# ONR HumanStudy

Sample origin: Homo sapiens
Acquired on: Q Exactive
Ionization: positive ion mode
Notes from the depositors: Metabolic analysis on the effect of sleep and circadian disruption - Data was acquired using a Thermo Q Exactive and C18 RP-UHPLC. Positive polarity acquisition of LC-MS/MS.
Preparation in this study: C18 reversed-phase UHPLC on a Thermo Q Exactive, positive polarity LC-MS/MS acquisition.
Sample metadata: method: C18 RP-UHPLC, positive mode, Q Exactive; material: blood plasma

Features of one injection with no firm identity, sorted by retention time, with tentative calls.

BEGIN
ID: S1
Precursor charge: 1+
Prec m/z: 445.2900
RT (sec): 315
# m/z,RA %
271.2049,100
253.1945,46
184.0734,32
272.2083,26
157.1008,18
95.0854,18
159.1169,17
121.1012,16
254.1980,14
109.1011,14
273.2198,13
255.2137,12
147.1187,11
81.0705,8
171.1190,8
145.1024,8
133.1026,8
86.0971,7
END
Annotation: Small ions: 159.1169 C12H15+, 157.1008 C12H13+, 121.1012 C9H13+, 109.1011 C8H13+, 95.0854 C7H11+, 86.0971 C5H12N+, 81.0705 C6H9+. No formula scored well. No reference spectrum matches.

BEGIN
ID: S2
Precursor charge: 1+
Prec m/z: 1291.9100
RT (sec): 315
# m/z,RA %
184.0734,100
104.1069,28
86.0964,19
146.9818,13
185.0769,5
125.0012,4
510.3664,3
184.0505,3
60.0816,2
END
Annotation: Small ions: 104.1069 C5H14NO+, 86.0964 C5H12N+. Often a marker: 104.1069 (choline); isomers are possible. No formula scored well. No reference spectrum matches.

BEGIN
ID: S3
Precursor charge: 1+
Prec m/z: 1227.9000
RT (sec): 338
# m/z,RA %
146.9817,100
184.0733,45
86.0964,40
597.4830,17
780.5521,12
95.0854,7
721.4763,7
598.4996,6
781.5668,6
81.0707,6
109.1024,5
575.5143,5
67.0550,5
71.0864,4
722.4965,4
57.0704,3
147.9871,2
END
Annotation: Small ions: 95.0854 C7H11+, 86.0964 C5H12N+, 81.0707 C6H9+. No formula scored well. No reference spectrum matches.

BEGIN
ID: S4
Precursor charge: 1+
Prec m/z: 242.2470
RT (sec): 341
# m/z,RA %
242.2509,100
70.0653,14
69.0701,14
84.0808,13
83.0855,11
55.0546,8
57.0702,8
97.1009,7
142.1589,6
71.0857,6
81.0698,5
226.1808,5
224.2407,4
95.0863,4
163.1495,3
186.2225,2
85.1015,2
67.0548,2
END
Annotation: Candidate ion formulas, none certain: C15H32NO+ (score 0.63, explains 82%). Top candidate: [M+H]+ of C15H31NO. Assuming C15H32NO+: fragment formulas: 186.2225 C12H28N+, 142.1589 C9H20N+, 97.1009 C7H13+, 95.0863 C7H11+, 85.1015 C6H13+, 84.0808 C5H10N+, 83.0855 C6H11+, 81.0698 C6H9+, 71.0857 C5H11+, 70.0653 C4H8N+, 69.0701 C5H9+, 67.0548 C5H7+, 57.0702 C4H9+, 55.0546 C4H7+. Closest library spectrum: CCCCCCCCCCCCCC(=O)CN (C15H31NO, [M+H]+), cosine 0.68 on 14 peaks; too weak to name it.

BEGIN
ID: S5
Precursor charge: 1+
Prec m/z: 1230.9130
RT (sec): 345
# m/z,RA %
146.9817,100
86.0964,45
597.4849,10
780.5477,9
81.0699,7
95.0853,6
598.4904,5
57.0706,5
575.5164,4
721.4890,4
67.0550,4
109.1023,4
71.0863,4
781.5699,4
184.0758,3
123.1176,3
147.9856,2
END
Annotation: Small ions: 95.0853 C7H11+, 86.0964 C5H12N+, 81.0699 C6H9+. No formula scored well. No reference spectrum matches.

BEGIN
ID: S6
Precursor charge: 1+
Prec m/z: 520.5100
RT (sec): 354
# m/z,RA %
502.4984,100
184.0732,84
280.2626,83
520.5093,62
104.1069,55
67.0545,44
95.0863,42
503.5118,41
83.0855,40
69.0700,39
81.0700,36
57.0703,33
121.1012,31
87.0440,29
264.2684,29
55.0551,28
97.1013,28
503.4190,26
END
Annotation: Neutral losses: H2O to 502.4984. Small ions: 121.1012 C9H13+, 104.1069 C5H14NO+, 97.1013 C7H13+, 95.0863 C7H11+, 87.0440 C4H7O2+, 83.0855 C6H11+, 81.0700 C6H9+, 69.0700 C5H9+, 67.0545 C5H7+, 57.0703 C4H9+, 55.0551 C4H7+. Often a marker: 104.1069 (choline); isomers are possible. No formula scored well. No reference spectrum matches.

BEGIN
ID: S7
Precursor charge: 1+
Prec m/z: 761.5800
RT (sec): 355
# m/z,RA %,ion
184.0733,100,C5H15NO4P+
185.0768,27,
186.0776,15,
86.0964,12,C5H12N+
124.9998,5,C2H6O4P+
87.0996,3,
60.0811,3,
END
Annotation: Ion formula probably C41H82N2O8P+.

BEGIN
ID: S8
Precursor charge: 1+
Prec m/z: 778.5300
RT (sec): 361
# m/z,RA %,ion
146.9816,100,C2H5NaO4P+
86.0963,45,C5H12N+
597.4841,23,
184.0732,10,
81.0699,10,C6H9+
721.4762,10,C39H71NaO8P+ (loss of C3H7N)
95.0853,10,C7H11+
67.0544,7,C5H7+
575.5023,6,
57.0702,5,C4H9+
109.1011,5,C8H13+
71.0856,5,C5H11+
83.0855,3,
85.1011,3,
69.0701,3,
71.0731,3,
123.1167,2,
93.0697,2,
END
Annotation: Likely the lipid PC 34:3 (C42H78NO8P, [M+Na]+). A better scan would help confirm this. Confidence 0.84.

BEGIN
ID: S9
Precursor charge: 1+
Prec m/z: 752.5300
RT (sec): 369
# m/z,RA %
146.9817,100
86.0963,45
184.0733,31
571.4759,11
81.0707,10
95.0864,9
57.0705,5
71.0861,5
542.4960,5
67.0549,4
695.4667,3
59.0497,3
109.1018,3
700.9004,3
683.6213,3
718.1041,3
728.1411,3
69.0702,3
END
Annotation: Small ions: 95.0864 C7H11+, 86.0963 C5H12N+, 81.0707 C6H9+, 71.0861 C5H11+, 57.0705 C4H9+. No formula scored well. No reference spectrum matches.

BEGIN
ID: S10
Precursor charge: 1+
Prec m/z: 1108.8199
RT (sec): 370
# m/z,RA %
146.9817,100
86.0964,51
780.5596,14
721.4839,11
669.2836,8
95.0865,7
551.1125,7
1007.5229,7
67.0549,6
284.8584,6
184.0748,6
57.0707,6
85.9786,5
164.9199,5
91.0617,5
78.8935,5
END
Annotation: Small ions: 95.0865 C7H11+, 86.0964 C5H12N+, 67.0549 C5H7+, 57.0707 C4H9+. No formula scored well. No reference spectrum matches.

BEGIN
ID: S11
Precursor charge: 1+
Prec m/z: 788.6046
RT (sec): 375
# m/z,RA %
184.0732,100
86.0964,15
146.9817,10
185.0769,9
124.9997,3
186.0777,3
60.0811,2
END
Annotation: Ion formula probably C44H85NO8P+. What was isolated is the M+2 isotope of that ion. Confidence 0.65.

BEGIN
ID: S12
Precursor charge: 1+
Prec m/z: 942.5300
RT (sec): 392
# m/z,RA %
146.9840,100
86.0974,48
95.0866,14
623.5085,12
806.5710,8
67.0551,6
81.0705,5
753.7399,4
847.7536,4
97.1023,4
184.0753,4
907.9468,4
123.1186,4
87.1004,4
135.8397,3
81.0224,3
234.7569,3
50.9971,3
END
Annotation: Small ions: 95.0866 C7H11+, 86.0974 C5H12N+, 67.0551 C5H7+. No formula scored well. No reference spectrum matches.

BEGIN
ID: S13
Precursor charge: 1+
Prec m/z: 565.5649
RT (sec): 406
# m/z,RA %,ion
282.2779,100,C18H36NO+
310.3088,91,C20H40NO+
309.3249,35,C20H41N2+
281.2940,27,C18H37N2+
311.3116,26,
327.3416,22,
158.9660,20,
299.3106,18,
283.2861,16,
90.9773,16,
226.9548,12,
300.3117,7,
565.5721,5,precursor
471.9296,4,
521.4216,3,
177.8058,3,
499.5377,3,
END
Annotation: Likely N-[2-(hexadecanoylamino)ethyl]octadecanamide, CCCCCCCCCCCCCCCCCC(=O)NCCNC(=O)CCCCCCCCCCCCCCC or a close isomer (C36H72N2O2, [M+H]+). Class: Fatty Acyls. Confidence 0.73.
Chance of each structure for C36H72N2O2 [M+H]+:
  N-[2-(hexadecanoylamino)ethyl]octadecanamide, CCCCCCCCCCCCCCCCCC(=O)NCCNC(=O)CCCCCCCCCCCCCCC: 0.73
  not listed: 0.27

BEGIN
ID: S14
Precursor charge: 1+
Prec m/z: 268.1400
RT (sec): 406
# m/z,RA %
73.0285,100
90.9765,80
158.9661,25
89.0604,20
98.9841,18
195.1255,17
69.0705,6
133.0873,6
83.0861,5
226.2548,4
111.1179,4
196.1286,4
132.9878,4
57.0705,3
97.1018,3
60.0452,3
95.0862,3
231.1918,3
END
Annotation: Small ions: 89.0604 C4H9O2+, 73.0285 C3H5O2+, 69.0705 C5H9+. Often a marker: 89.0604 (polyethylene glycol unit); isomers are possible. No formula scored well. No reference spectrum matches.

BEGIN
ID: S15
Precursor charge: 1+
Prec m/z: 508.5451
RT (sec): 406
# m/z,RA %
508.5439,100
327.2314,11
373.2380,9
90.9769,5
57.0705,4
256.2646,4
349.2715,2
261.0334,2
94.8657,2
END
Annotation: C34H70NO+; most likely C34H69NO as [M+H]+. No structure assigned.

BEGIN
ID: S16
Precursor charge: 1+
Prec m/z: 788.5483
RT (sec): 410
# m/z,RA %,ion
184.0733,100,
146.9818,38,C2H5NaO4P+
86.0964,37,C5H12N+
185.0769,8,
57.0703,7,C4H9+
71.0857,6,C5H11+
729.4869,5,C41H71NaO7P+ (loss of C3H9N)
81.0699,5,C6H9+
186.0806,5,
279.2672,4,
69.0701,4,C5H9+
125.0012,4,
85.1012,4,
67.0549,4,
95.0863,3,
69.0342,3,
730.4994,3,
79.0550,3,
END
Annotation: Ion formula probably C44H80NNaO7P+. Class: Glycerophospholipids. Confidence 0.89.

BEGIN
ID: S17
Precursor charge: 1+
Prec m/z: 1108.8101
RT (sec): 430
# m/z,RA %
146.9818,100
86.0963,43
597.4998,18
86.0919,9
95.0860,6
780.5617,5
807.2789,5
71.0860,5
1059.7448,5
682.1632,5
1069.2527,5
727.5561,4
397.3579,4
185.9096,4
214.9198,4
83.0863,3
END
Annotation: Small ions: 95.0860 C7H11+, 86.0963 C5H12N+. Often a marker: 86.0963 (leucine or isoleucine immonium); isomers are possible. No formula scored well. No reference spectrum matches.

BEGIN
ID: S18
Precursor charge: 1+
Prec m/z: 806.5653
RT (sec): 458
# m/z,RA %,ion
184.0733,100,
146.9817,52,C2H5NaO4P+
86.0964,33,C5H12N+
623.4991,8,
124.9998,5,
81.0699,4,C6H9+
95.0854,4,C7H11+
185.0768,4,
624.5016,3,
67.0545,3,
747.4914,3,
71.0731,2,
60.0812,2,
69.0701,2,
83.0855,2,
END
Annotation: Ion formula probably C44H82NNaO8P+. Class: Glycerophospholipids. Confidence 0.60.

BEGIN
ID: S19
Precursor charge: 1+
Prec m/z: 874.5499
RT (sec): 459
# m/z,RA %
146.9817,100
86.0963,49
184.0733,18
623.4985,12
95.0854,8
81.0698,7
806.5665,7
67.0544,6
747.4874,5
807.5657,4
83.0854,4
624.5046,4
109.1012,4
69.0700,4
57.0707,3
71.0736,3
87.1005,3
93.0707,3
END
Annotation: Small ions: 95.0854 C7H11+, 86.0963 C5H12N+, 81.0698 C6H9+, 67.0544 C5H7+. No formula scored well. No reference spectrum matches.

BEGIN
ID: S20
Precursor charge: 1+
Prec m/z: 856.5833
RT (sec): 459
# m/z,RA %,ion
146.9817,100,C2H5NaO4P+
86.0964,67,C5H12N+
673.5155,21,
184.0733,21,
674.5185,11,
57.0703,9,C4H9+
91.0541,7,C7H7+
81.0699,6,C6H9+
67.0545,6,C5H7+
95.0854,6,C7H11+
71.0857,6,C5H11+
71.0731,5,
79.0543,5,C6H7+
93.0696,4,C7H9+
797.5082,4,
109.1012,4,
85.1020,4,
119.0856,4,
END
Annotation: Likely the lipid PC 40:6 (C48H84NO8P, [M+Na]+). Confidence 0.82.

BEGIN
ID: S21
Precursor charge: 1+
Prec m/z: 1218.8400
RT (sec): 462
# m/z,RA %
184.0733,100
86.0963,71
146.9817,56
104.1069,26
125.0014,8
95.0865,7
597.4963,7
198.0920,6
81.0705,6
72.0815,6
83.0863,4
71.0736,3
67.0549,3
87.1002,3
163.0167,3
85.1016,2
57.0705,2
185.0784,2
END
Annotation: Small ions: 104.1069 C5H14NO+, 95.0865 C7H11+, 86.0963 C5H12N+, 81.0705 C6H9+, 72.0815 C4H10N+. Often a marker: 104.1069 (choline); isomers are possible. No formula scored well. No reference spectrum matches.

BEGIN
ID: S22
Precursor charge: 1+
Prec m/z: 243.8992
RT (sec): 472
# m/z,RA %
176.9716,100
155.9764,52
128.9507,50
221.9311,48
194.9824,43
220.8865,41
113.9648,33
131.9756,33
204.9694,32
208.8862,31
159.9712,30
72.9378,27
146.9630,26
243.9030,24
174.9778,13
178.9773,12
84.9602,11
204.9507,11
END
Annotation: Reads as inorganic or metal-containing ion. Confidence 0.80.

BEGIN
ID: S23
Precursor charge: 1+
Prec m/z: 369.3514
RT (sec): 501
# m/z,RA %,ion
369.3514,100,precursor
147.1169,91,C11H15+
161.1330,59,C12H17+
135.1186,52,
109.1015,51,C8H13+
95.0854,49,C7H11+
81.0707,37,C6H9+
175.1507,31,
215.1821,16,
123.1179,16,C9H15+
149.1332,15,C11H17+
121.1024,15,C9H13+
233.2305,13,
71.0862,13,C5H11+
107.0862,12,C8H11+
57.0706,12,C4H9+
111.1176,12,C8H15+
83.0863,11,C6H11+
END
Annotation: Tentatively 5-beta-cholestan-3-beta,6-beta-diol, CC(C)CCCC(C)C1CCC2C3CC(O)C4CC(O)CCC4(C)C3CCC12C or a related isomer (C27H48O2, [M+H-2H2O]+). Class: Steroids and steroid derivatives. Confidence 0.67.
